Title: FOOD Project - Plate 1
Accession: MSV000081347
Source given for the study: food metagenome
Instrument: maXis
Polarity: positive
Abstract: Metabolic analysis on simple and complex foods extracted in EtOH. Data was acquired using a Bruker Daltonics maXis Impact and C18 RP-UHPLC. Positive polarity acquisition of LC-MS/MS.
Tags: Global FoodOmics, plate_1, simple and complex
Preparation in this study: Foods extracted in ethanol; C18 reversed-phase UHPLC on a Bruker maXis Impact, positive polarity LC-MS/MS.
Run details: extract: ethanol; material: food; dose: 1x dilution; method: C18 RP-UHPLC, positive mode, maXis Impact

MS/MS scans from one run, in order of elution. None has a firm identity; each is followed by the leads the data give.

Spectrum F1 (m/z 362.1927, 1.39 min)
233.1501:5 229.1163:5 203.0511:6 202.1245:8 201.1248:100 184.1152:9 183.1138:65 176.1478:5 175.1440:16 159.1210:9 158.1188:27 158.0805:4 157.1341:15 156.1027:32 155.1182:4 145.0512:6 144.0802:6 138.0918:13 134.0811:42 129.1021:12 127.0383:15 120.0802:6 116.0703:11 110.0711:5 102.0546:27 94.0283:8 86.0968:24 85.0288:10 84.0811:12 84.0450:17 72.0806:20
Likely formula C15H27N3O7 ([M+H]+, ion C15H28N3O7+).
Annotated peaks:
- 72.0806 C4H10N+
- 84.0450 C4H6NO+
- 84.0811 C5H10N+
- 85.0288 C4H5O2+
- 86.0968 C5H12N+
- 94.0283 C5H4NO+
- 102.0546 C4H8NO2+
- 110.0711 C5H8N3+
- 116.0703 C5H10NO2+
- 134.0811 C5H12NO3+
- 138.0918 C8H12NO+
- 144.0802 C10H10N+
- 155.1182 C8H15N2O+
- 156.1027 C8H14NO2+
- 157.1341 C8H17N2O+
- 158.1188 C8H16NO2+
- 175.1440 C8H19N2O2+ (C7H9NO5 lost)
- 183.1138 C9H15N2O2+ (C6H13NO5 lost)
- 201.1248 C9H17N2O3+ (C6H11NO4 lost)
- 233.1501 C10H21N2O4+ (C5H7NO3 lost)

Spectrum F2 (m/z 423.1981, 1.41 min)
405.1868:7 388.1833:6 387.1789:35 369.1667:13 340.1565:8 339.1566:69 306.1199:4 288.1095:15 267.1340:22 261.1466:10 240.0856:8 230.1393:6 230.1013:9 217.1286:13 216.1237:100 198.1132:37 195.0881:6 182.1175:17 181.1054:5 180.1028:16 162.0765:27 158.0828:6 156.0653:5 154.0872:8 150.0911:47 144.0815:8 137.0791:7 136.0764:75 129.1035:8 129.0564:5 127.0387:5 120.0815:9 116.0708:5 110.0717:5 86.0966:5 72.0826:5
Losses from the precursor: 3 H2O to 369.1667. By mass alone: 154.0872 C8H12NO2+, 144.0815 C10H10N+, 136.0764 C8H10NO+, 116.0708 C5H10NO2+. Formula: undetermined. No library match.

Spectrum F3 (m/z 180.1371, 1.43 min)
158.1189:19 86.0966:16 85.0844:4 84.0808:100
By mass alone: 86.0966 C5H12N+, 84.0808 C5H10N+. Formula: undetermined. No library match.

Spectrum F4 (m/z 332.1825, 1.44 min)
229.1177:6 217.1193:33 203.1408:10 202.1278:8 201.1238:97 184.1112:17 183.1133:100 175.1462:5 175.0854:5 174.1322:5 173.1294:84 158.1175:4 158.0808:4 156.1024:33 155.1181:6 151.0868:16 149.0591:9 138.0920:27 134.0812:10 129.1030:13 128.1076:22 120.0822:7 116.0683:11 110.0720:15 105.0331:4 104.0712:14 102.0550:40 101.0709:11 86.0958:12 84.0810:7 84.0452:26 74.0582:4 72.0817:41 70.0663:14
Likely formula C14H25N3O6 ([M+H]+, ion C14H26N3O6+).
Annotated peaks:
- 72.0817 C4H10N+
- 84.0452 C4H6NO+
- 84.0810 C5H10N+
- 86.0958 C5H12N+
- 101.0709 C4H9N2O+
- 102.0550 C4H8NO2+
- 104.0712 C4H10NO2+
- 105.0331 C7H5O+
- 110.0720 C5H8N3+
- 128.1076 C7H14NO+
- 134.0812 C5H12NO3+ (C9H14N2O3 lost)
- 138.0920 C8H12NO+ (C6H14N2O5 lost)
- 151.0868 C8H11N2O+ (C6H15NO5 lost)
- 155.1181 C8H15N2O+ (C6H11NO5 lost)
- 156.1024 C8H14NO2+ (C6H12N2O4 lost)
- 158.0808 C7H12NO3+ (C7H14N2O3 lost)
- 158.1175 C8H16NO2+ (C6H10N2O4 lost)
- 173.1294 C8H17N2O2+ (C6H9NO4 lost)
- 183.1133 C9H15N2O2+ (C5H11NO4 lost)
- 201.1238 C9H17N2O3+ (C5H9NO3 lost)
- 217.1193 C9H17N2O4+ (C5H9NO2 lost)
- 229.1177 C10H17N2O4+ (C4H9NO2 lost)

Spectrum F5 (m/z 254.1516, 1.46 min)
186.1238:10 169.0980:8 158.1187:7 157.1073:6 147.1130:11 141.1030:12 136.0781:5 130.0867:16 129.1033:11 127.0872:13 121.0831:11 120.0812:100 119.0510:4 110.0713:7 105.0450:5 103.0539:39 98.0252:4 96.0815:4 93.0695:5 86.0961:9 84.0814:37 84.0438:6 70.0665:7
By mass alone: 147.1130 C6H15N2O2+, 141.1030 C7H13N2O+, 130.0867 C6H12NO2+, 127.0872 C6H11N2O+, 110.0713 C5H8N3+, 103.0539 C8H7+, 86.0961 C5H12N+, 84.0814 C5H10N+. Ranked ion formulas (unconfirmed): C10H25NO4P+ (44% of fragment height). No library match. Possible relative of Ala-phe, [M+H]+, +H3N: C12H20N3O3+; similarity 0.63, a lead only.

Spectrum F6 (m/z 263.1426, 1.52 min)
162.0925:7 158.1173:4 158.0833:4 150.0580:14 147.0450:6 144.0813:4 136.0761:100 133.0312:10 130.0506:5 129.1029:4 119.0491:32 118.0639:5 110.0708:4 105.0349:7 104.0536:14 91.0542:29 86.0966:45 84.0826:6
Likely formula C11H22N2O3S ([M+H]+, ion C11H23N2O3S+). Likely class: Carboxylic acids and derivatives.
Annotated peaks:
- 86.0966 C5H12N+ (C6H11NO3S lost)
- 91.0542 C7H7+ (C4H16N2O3S lost)
- 104.0536 C4H10NS+ (C7H13NO3 lost)
- 119.0491 C8H7O+ (C3H16N2O2S lost)
- 130.0506 C5H8NO3+ (C6H15NS lost)
- 133.0312 C5H9O2S+ (C6H14N2O lost)
- 136.0761 C8H10NO+ (C3H13NO2S lost)
- 144.0813 C10H10N+ (CH13NO3S lost)
- 150.0580 C5H12NO2S+ (C6H11NO lost)
- 158.1173 C8H16NO2+ (C3H7NOS lost)
- 162.0925 C10H12NO+ (CH11NO2S lost)

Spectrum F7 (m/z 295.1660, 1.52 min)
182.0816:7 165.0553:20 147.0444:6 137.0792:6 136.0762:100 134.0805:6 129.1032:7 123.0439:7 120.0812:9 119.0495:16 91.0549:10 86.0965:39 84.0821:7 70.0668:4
Tentatively H-Leu-Tyr-OH, CC(C)CC(N)C(=O)NC(Cc1ccc(O)cc1)C(=O)O or a related isomer (C15H22N2O4, [M+H]+).
Candidates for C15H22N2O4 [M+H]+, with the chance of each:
- H-Leu-Tyr-OH, CC(C)CC(N)C(=O)NC(Cc1ccc(O)cc1)C(=O)O, p=0.56
- Ile-Tyr, CCC(C)C(N)C(=O)NC(Cc1ccc(O)cc1)C(=O)O, p=0.09
- not listed, p=0.35
Annotated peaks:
- 86.0965 C5H12N+
- 91.0549 C7H7+
- 119.0495 C8H7O+ (C7H16N2O3 lost)
- 123.0439 C7H7O2+ (C8H16N2O2 lost)
- 136.0762 C8H10NO+ (C7H13NO3 lost)
- 147.0444 C9H7O2+ (C6H16N2O2 lost)
- 165.0553 C9H9O3+ (C6H14N2O lost)
- 182.0816 C9H12NO3+ (C6H11NO lost)

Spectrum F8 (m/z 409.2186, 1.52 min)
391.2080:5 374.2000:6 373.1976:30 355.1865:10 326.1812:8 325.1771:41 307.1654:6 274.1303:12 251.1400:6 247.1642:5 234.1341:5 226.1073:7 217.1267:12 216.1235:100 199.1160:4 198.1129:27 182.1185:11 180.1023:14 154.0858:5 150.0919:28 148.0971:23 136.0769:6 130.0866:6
Likely formula C17H32N2O9 ([M+H]+, ion C17H33N2O9+).
Annotated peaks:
- 130.0866 C6H12NO2+
- 136.0769 C8H10NO+
- 148.0971 C6H14NO3+
- 150.0919 C9H12NO+
- 154.0858 C8H12NO2+
- 180.1023 C10H14NO2+
- 182.1185 C10H16NO2+
- 198.1129 C10H16NO3+
- 216.1235 C10H18NO4+ (C7H15NO5 lost)
- 234.1341 C10H20NO5+ (C7H13NO4 lost)
- 274.1303 C12H20NO6+ (C5H13NO3 lost)
- 307.1654 C16H23N2O4+ (CH10O5 lost)
- 325.1771 C16H25N2O5+ (CH8O4 lost)
- 355.1865 C17H27N2O6+ (3 H2O lost)
- 373.1976 C17H29N2O7+ (2 H2O lost)
- 391.2080 C17H31N2O8+ (H2O lost)
